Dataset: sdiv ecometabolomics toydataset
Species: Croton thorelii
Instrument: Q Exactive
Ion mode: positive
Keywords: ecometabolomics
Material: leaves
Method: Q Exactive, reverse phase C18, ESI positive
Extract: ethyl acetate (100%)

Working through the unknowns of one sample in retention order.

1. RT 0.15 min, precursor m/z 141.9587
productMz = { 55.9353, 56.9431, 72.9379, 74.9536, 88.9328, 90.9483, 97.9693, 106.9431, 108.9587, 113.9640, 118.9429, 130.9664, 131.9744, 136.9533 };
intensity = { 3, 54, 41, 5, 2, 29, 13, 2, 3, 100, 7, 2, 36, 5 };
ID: Reads as inorganic or metal-containing ion.

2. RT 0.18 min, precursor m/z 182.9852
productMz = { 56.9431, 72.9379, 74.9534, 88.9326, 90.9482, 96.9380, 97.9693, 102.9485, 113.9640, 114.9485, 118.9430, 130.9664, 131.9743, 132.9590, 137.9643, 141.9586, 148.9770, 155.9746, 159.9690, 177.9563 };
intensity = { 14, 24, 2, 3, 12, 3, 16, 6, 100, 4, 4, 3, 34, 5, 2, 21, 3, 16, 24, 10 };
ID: Reads as inorganic or metal-containing ion.

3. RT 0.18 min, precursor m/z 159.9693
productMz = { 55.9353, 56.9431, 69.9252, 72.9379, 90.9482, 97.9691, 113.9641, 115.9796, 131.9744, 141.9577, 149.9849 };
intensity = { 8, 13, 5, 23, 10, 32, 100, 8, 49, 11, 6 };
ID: Reads as inorganic or metal-containing ion.

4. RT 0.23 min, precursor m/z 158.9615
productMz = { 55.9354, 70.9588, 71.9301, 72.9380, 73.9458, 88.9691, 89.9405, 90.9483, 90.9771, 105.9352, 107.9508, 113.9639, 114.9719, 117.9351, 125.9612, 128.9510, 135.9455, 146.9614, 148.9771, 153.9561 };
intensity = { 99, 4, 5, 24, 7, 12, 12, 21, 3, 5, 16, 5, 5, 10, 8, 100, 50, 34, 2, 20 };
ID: Reads as inorganic or metal-containing ion.

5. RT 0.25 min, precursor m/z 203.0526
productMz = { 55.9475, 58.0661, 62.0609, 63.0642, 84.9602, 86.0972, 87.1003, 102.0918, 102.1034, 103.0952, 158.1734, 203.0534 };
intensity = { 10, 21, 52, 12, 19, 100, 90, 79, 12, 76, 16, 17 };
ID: No confident match or formula.

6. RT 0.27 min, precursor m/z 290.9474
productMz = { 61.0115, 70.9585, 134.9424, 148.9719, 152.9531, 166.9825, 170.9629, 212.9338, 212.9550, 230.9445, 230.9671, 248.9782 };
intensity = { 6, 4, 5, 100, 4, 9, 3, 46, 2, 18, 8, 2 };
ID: Reads as inorganic or metal-containing ion.

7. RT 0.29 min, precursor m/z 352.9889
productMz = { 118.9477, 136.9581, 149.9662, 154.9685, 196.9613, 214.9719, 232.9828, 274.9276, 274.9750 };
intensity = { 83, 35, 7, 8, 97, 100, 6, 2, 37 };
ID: Reads as inorganic or metal-containing ion.

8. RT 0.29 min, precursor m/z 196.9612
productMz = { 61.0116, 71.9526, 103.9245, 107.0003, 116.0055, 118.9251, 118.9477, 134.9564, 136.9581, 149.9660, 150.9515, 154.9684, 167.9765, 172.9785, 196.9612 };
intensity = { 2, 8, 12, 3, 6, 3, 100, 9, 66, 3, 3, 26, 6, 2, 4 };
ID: Reads as inorganic or metal-containing ion.

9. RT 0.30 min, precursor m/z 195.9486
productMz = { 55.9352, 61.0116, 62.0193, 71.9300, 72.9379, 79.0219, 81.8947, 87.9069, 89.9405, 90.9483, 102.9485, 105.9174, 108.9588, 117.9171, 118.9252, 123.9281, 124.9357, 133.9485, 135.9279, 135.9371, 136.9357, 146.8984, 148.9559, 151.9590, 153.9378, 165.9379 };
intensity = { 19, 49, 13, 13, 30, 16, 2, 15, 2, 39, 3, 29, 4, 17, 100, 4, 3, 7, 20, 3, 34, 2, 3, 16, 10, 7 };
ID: Reads as inorganic or metal-containing ion.

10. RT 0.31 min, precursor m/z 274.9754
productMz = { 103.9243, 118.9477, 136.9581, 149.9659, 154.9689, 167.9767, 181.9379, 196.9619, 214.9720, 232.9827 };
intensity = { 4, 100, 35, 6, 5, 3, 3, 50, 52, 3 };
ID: Reads as inorganic or metal-containing ion.

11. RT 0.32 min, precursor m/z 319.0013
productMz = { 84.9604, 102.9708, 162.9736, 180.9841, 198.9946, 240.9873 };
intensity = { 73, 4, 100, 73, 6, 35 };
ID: Reads as inorganic or metal-containing ion.

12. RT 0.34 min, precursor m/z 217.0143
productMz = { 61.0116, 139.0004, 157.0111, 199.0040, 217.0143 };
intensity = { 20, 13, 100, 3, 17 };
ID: Best ion formula, uncertain: C6H10NaO5S+. This spectrum alone may not be enough to confirm it.
Peak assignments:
  m/z 61.0116 C2H5S+
  m/z 139.0004 C4H4NaO4+
  m/z 157.0111 C4H6NaO5+
  m/z 217.0143 C6H10NaO5S+ (precursor)

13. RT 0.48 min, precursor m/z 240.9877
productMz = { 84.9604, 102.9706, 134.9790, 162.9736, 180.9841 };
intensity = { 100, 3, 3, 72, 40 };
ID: Reads as inorganic or metal-containing ion.

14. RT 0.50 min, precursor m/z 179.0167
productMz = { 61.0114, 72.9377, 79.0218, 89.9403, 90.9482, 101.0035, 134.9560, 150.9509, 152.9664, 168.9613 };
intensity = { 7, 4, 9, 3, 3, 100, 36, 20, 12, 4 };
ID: Best ion formula, uncertain: C4H12NaO2S2+.
Peak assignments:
  m/z 61.0114 C2H5S+
  m/z 79.0218 C2H7OS+
  m/z 101.0035 C2H6NaOS+

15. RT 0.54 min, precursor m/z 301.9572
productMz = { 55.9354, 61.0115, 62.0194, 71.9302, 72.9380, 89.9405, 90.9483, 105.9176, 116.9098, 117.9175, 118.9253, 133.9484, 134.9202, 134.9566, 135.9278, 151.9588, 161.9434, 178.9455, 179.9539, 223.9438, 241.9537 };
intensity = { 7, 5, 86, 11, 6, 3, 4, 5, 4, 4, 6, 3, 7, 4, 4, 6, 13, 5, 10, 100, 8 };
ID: Reads as inorganic or metal-containing ion.

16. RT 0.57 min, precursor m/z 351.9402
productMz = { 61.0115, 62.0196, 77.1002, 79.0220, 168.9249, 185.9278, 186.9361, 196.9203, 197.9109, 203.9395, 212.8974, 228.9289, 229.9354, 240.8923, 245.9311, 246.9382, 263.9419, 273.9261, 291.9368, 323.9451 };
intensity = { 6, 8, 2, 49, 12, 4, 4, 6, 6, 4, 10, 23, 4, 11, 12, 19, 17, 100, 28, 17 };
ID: Reads as inorganic or metal-containing ion.

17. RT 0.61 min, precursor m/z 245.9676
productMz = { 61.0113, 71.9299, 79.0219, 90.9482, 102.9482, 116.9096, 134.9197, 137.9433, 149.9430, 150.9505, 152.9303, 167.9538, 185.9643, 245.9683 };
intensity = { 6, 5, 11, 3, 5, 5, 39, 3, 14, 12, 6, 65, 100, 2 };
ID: Reads as inorganic or metal-containing ion.

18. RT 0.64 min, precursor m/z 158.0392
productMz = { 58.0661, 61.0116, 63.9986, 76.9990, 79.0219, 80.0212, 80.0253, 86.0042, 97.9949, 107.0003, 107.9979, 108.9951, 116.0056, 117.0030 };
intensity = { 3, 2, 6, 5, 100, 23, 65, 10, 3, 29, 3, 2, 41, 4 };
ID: Best ion formula, uncertain: C4H13O2S2+. The selected precursor is its M+1 isotope peak.

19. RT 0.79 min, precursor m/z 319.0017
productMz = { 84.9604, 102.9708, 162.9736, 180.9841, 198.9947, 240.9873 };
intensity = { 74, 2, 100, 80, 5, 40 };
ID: Reads as inorganic or metal-containing ion.
